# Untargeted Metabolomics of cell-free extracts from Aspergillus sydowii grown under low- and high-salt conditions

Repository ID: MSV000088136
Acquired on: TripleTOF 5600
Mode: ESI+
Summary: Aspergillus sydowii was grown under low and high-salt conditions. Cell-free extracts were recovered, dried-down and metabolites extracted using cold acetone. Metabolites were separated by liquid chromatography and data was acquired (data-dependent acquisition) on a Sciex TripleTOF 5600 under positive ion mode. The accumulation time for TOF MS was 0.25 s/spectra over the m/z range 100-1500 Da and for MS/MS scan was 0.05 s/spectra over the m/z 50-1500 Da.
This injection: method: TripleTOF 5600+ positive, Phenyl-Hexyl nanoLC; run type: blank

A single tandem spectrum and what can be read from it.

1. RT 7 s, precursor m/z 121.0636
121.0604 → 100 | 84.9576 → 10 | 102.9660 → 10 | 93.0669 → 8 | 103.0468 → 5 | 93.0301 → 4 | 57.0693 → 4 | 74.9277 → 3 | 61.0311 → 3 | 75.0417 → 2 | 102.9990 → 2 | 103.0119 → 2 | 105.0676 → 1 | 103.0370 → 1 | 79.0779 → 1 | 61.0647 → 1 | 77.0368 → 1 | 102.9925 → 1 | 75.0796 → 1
Low-mass fragments fit 57.0693 C4H9+.
